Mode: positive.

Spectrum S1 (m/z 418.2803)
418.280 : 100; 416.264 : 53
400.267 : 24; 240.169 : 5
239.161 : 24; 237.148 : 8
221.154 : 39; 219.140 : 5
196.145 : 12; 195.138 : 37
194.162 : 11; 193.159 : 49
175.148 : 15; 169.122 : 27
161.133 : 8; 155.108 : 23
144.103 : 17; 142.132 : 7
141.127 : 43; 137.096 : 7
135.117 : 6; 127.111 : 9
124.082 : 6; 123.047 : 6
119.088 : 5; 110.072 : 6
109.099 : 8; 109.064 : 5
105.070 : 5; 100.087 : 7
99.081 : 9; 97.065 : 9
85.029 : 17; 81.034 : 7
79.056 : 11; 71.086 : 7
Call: Ion formula probably C21H40NO7+. Class: Fatty Acyls. Observed at 3.6 min.
Assigned peaks: m/z 71.086 C5H11+; m/z 81.034 C5H5O+; m/z 85.029 C4H5O2+; m/z 97.065 C6H9O+; m/z 99.081 C6H11O+; m/z 105.070 C8H9+; m/z 109.064 C7H9O+; m/z 127.111 C8H15O+; m/z 135.117 C10H15+; m/z 137.096 C9H13O+; m/z 141.127 C9H17O+; m/z 144.103 C7H14NO2+; m/z 155.108 C9H15O2+; m/z 161.133 C12H17+; m/z 169.122 C10H17O2+; m/z 175.148 C13H19+; m/z 193.159 C13H21O+; m/z 195.138 C12H19O2+; m/z 221.154 C14H21O2+; m/z 418.280 C21H40NO7+ (precursor)

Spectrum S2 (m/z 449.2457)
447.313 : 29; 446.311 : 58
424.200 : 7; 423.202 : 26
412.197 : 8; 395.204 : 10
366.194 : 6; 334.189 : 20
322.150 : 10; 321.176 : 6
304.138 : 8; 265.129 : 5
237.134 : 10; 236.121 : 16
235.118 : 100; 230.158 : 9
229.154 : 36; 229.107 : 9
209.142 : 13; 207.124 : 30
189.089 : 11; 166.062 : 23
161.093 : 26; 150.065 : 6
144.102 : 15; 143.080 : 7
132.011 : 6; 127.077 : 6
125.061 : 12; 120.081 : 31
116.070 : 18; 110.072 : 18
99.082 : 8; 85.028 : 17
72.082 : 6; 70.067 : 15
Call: Likely magnesium adduct ion: MgC17H37N4O8+. A better scan would help confirm this. Observed at 3.7 min.

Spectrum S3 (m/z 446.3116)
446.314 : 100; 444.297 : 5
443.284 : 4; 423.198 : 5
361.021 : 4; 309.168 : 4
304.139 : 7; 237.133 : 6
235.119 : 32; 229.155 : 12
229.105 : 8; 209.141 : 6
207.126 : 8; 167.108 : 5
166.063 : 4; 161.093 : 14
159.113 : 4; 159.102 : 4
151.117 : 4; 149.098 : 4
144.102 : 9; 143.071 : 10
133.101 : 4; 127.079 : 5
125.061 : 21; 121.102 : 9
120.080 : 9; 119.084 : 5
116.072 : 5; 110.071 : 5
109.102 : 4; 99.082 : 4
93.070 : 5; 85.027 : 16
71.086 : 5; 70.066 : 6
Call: C23H44NO7+; most likely C23H43NO7 as [M+H]+. No structure assigned. A better scan would help confirm this. Observed at 3.8 min.
Assigned peaks: m/z 71.086 C5H11+; m/z 93.070 C7H9+; m/z 109.102 C8H13+; m/z 116.072 C5H10NO2+; m/z 121.102 C9H13+; m/z 125.061 C7H9O2+; m/z 133.101 C10H13+; m/z 143.071 C7H11O3+; m/z 144.102 C7H14NO2+; m/z 159.102 C8H15O3+; m/z 166.063 C9H10O3+•; m/z 207.126 C12H17NO2+•; m/z 209.141 C12H19NO2+•; m/z 235.119 C10H19O6+; m/z 237.133 C10H21O6+; m/z 304.139 C13H22NO7+; m/z 446.314 C23H44NO7+ (precursor)

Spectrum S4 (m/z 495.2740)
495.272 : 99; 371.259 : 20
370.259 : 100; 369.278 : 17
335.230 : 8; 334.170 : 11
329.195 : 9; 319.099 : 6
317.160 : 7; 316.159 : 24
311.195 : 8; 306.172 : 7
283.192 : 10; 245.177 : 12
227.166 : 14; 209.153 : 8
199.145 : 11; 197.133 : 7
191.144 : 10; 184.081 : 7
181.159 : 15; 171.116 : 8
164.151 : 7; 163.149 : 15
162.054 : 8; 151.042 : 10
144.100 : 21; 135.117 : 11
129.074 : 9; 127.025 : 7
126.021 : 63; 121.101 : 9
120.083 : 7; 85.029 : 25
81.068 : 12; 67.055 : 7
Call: C22H43N2O8S+; most likely C22H42N2O8S as [M+H]+. No structure assigned. Observed at 3.9 min.
Possible structures for C22H42N2O8S [M+H]+ (probability): C[N+](C)(C)CC(CC(=O)[O-])OC(=O)CCCCCCCCCCCC(=O)NCCS(=O)(=O)O (in silico), p=0.21; none of these, p=0.79
Assigned peaks: m/z 67.055 C5H7+; m/z 85.029 C4H5O2+; m/z 121.101 C9H13+; m/z 129.074 C7H13S+; m/z 135.117 C10H15+; m/z 151.042 C5H11O3S+; m/z 163.149 C12H19+; m/z 181.159 C12H21O+; m/z 184.081 C5H14NO6+; m/z 191.144 C13H19O+; m/z 197.133 C15H17+; m/z 199.145 C10H19N2O2+; m/z 209.153 C13H21O2+; m/z 227.166 C16H21N+•; m/z 245.177 C16H23NO+•; m/z 283.192 C16H27O4+; m/z 316.159 C15H26NO4S+; m/z 334.170 C15H28NO5S+; m/z 369.278 C20H37N2O4+; m/z 370.259 C20H36NO5+; m/z 495.272 C22H43N2O8S+ (precursor)

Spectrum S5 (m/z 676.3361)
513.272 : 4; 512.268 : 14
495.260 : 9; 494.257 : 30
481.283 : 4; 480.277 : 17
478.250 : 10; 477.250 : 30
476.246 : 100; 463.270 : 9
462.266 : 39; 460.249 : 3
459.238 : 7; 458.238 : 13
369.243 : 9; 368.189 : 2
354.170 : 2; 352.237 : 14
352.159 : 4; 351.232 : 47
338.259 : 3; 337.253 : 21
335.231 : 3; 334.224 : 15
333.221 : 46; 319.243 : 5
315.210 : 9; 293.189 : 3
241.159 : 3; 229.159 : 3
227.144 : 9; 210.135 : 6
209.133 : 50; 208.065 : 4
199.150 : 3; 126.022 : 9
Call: Ion formula probably C32H54NO12S+. A better scan would help confirm this. Observed at 3.9 min.
Assigned peaks: m/z 126.022 C2H8NO3S+; m/z 208.065 C7H14NO4S+; m/z 209.133 C16H17+; m/z 227.144 C16H19O+; m/z 315.210 C24H27+; m/z 319.243 C24H31+; m/z 333.221 C24H29O+; m/z 337.253 C24H33O+; m/z 351.232 C24H31O2+; m/z 369.243 C24H33O3+; m/z 458.238 C22H36NO9+; m/z 476.246 C23H40O8S+•; m/z 512.268 C26H42NO7S+

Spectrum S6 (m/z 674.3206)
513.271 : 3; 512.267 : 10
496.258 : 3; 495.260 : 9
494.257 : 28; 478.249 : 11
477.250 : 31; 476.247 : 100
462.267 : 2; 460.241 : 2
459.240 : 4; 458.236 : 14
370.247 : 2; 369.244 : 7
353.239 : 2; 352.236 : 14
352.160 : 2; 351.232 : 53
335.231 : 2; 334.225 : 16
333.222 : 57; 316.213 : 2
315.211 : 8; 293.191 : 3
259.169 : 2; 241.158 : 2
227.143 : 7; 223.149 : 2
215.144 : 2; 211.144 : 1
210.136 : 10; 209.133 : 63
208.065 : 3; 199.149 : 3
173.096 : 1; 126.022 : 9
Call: Ion formula probably C32H52NO12S+. Observed at 3.9 min.
Possible structures for C32H51NO12S [M+H]+ (probability): CC(CCC(=O)NCCS(=O)(=O)O)C1CCC2C3C(O)CC4=CC(=O)CCC4(C)C3CC(OC3OC(CO)C(O)C(O)C3O)C12C (in silico), p=0.08; CC(CCC(=O)NCCS(=O)(=O)O)C1CCC2C3C(OC4OC(CO)C(O)C(O)C4O)CC4=CC(=O)CCC4(C)C3CC(O)C12C (in silico), p=0.04; none of these, p=0.88
Assigned peaks: m/z 126.022 C2H8NO3S+; m/z 209.133 C16H17+; m/z 227.143 C16H19O+; m/z 315.211 C24H27+; m/z 333.222 C24H29O+; m/z 351.232 C24H31O2+; m/z 369.244 C24H33O3+; m/z 476.247 C26H38NO5S+; m/z 494.257 C26H40NO6S+; m/z 512.267 C26H42NO7S+

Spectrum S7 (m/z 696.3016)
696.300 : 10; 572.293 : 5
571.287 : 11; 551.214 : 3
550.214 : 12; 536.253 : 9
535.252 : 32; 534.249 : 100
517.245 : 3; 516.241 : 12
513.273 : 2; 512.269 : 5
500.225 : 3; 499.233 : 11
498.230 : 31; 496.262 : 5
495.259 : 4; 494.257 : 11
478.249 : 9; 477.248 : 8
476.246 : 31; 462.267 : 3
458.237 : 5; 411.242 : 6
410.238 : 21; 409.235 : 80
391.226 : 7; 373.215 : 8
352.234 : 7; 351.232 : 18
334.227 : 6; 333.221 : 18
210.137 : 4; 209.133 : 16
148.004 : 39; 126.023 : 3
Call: Ion formula probably C32H51NNaO12S+. Observed at 3.9 min.
Possible structures for C32H51NO12S [M+Na]+ (probability): CC(CCC(=O)NCCS(=O)(=O)O)C1CCC2C3C(O)CC4=CC(=O)CCC4(C)C3CC(OC3OC(CO)C(O)C(O)C3O)C12C (in silico), p=0.12; CC(CCC(=O)NCCS(=O)(=O)O)C1CCC2C3C(OC4OC(CO)C(O)C(O)C4O)CC4=CC(=O)CCC4(C)C3CC(O)C12C (in silico), p=0.03; none of these, p=0.85
Assigned peaks: m/z 209.133 C16H17+; m/z 391.226 C24H32NaO3+; m/z 409.235 C24H34NaO4+; m/z 516.241 C26H39NNaO6S+; m/z 534.249 C26H41NNaO7S+; m/z 571.287 C30H44NaO9+; m/z 696.300 C32H51NNaO12S+ (precursor)

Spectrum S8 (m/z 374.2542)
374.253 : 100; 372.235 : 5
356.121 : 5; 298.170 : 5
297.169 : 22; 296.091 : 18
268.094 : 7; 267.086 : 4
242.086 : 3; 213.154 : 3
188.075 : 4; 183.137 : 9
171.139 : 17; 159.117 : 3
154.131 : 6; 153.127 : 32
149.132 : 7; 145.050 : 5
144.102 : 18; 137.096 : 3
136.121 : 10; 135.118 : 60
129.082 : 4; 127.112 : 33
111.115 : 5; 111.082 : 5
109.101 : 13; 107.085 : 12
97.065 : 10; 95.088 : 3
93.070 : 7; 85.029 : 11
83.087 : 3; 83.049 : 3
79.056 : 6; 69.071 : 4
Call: C19H36NO6+; most likely C19H35NO6 as [M+H]+. No structure assigned. Observed at 3.9 min.
Possible structures for C19H35NO6 [M+H]+ (probability): CCCCCC(O)C1CCC(CC(=O)OC(CC(=O)[O-])C[N+](C)(C)C)O1 (in silico), p=0.12; none of these, p=0.88
Assigned peaks: m/z 69.071 C5H9+; m/z 83.049 C5H7O+; m/z 85.029 C4H5O2+; m/z 93.070 C7H9+; m/z 97.065 C6H9O+; m/z 109.101 C8H13+; m/z 127.112 C8H15O+; m/z 135.118 C10H15+; m/z 137.096 C9H13O+; m/z 144.102 C7H14NO2+; m/z 145.050 C6H9O4+; m/z 149.132 C11H17+; m/z 159.117 C12H15+; m/z 171.139 C10H19O2+; m/z 183.137 C11H19O2+; m/z 297.169 C16H25O5+; m/z 374.253 C19H36NO6+ (precursor)

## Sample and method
Organism: Acinonyx jubatus
Instrument: maXis
Study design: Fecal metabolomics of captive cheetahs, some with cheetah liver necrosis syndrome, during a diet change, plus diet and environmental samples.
This injection: health: healthy; material: feces; treatment: Special Beef diet
Study: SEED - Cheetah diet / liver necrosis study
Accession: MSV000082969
